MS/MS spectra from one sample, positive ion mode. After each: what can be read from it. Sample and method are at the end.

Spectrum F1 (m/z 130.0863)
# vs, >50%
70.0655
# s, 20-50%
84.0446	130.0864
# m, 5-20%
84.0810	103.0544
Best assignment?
Mass differences fit C2H6O to 84.0446, C2H4O2 to 70.0655. Fragment formulas: 84.0446 C4H6NO+, 70.0655 C4H8N+. Likely formula C6H11NO2 ([M+H]+, ion C6H12NO2+). Estimated probability 0.89. tR 8.0 min.

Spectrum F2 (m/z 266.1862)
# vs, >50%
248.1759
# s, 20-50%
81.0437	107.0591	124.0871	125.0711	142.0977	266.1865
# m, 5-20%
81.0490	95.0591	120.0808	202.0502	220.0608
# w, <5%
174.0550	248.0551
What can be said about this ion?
Mass differences fit H2O to 248.1759. Small ions: 142.0977 C6H12N3O+, 125.0711 C6H9N2O+, 124.0871 C6H10N3+. tR 8.0 min.

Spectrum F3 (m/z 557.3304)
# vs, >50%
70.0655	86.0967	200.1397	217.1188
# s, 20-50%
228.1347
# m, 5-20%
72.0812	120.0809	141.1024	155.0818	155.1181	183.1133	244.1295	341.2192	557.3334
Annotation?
Assigned ions: 217.1188 C9H17N2O4+, 200.1397 C9H18N3O2+, 86.0967 C5H12N+, 70.0655 C4H8N+. Likely formula C25H44N6O8 ([M+H]+, ion C25H45N6O8+). Class: Polypeptides. Estimated probability 0.90. tR 8.0 min.

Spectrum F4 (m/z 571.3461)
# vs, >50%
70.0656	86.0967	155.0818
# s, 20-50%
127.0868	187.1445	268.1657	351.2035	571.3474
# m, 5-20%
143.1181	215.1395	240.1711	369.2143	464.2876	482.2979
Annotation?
Fragments: 268.1657 C13H22N3O3+, 187.1445 C9H19N2O2+, 155.0818 C7H11N2O2+, 127.0868 C6H11N2O+, 86.0967 C5H12N+, 70.0656 C4H8N+. Likely formula C26H46N6O8 ([M+H]+, ion C26H47N6O8+). Estimated probability 0.84. tR 8.2 min.
Structure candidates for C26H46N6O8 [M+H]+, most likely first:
- CCC(C)C(NC(=O)CNC(=O)C1CCCN1C(=O)C(NC(=O)C(C)N)C(C)O)C(=O)NC(CC(C)C)C(=O)O (in silico) (11%)
- other (89%)

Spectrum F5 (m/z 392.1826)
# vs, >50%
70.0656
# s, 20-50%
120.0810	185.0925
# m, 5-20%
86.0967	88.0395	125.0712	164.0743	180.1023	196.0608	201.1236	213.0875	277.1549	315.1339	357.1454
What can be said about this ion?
Fragments: 185.0925 C8H13N2O3+, 70.0656 C4H8N+. Likely formula C19H25N3O6 ([M+H]+, ion C19H26N3O6+). Estimated probability 0.84. tR 8.2 min.
Structure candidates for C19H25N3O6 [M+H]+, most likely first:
- COC(=O)C(Cc1ccccc1)NC(=O)C(CC(=O)O)NC(=O)C1CCCN1 (in silico) (11%)
- Pro-Glu-Phe, O=C(O)CCC(NC(=O)C1CCCN1)C(=O)NC(Cc1ccccc1)C(=O)O (4%)
- other (85%)

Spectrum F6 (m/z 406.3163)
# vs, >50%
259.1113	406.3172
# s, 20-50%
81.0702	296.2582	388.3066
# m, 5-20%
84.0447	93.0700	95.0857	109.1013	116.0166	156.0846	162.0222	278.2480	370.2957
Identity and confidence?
Mass differences fit H2O to 388.3066, 2 H2O to 370.2957. Small ions: 109.1013 C8H13+, 95.0857 C7H11+, 81.0702 C6H9+. tR 8.3 min.

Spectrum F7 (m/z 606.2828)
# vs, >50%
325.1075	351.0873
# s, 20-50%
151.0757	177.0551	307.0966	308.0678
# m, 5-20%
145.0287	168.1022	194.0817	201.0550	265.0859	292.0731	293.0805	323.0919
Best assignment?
Not annotated. tR 8.4 min.

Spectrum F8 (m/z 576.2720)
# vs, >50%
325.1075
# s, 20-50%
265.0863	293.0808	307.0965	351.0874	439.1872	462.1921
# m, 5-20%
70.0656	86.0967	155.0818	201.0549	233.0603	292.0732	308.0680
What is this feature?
Small ions: 155.0818 C7H11N2O2+, 86.0967 C5H12N+, 70.0656 C4H8N+. tR 8.4 min.

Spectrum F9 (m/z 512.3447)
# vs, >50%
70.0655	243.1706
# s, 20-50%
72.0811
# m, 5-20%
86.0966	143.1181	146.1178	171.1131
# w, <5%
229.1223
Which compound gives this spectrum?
Best ion formula, uncertain: C25H46N5O6+. The call may need more than this one scan. Estimated probability 0.53. tR 8.6 min.

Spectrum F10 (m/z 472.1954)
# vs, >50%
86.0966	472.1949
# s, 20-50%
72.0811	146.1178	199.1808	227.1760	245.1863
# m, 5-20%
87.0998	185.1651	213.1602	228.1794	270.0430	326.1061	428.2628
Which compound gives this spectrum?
Small ions: 146.1178 C7H16NO2+, 86.0966 C5H12N+, 72.0811 C4H10N+. tR 8.8 min.

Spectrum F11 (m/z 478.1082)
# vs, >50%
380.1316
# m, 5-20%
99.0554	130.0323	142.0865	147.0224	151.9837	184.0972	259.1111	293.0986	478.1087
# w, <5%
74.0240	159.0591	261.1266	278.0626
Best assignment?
Mass differences fit H3PO4 to 380.1316. Small ions: 142.0865 C7H12NO2+, 99.0554 C4H7N2O+. tR 8.9 min.

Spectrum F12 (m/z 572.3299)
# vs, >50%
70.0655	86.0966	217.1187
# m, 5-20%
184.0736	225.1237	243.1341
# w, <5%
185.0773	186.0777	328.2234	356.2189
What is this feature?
Fragments: 243.1341 C11H19N2O4+, 225.1237 C11H17N2O3+, 217.1187 C9H17N2O4+, 86.0966 C5H12N+, 70.0655 C4H8N+. Likely formula C26H45N5O9 ([M+H]+, ion C26H46N5O9+). Class: Polypeptides. Estimated probability 0.89. tR 8.9 min.

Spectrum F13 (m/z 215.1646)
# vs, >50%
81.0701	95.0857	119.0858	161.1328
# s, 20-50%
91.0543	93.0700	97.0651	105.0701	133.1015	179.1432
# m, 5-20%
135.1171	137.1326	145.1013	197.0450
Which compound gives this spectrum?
Mass differences fit 2 H2O to 179.1432, 3 H2O to 161.1328. Small ions: 97.0651 C6H9O+, 95.0857 C7H11+, 81.0701 C6H9+. tR 9.0 min.

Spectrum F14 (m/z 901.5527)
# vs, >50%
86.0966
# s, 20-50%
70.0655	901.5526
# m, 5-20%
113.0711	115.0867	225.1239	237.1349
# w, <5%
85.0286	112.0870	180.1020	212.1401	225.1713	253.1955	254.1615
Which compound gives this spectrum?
Small ions: 113.0711 C5H9N2O+, 86.0966 C5H12N+, 70.0655 C4H8N+. tR 9.0 min.

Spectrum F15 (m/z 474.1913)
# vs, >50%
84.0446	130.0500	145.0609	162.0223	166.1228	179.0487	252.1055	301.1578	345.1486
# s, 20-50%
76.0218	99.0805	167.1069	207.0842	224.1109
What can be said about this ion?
Mass differences fit C5H7NO3 to 345.1486. Small ions: 166.1228 C10H16NO+, 145.0609 C5H9N2O3+, 84.0446 C4H6NO+. Candidate ion formulas, none certain: C20H32N3O8S+ (100% of fragment height). tR 9.2 min.

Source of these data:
Sample origin: Solanum lycopersicum
MS platform: Q Exactive
Sample: material: Endocarp; extract: methanol-water (1:1); method: Scherzo column, positive ESI, Q Exactive
Project: Tomato Endophyte Positive Mode
Accession: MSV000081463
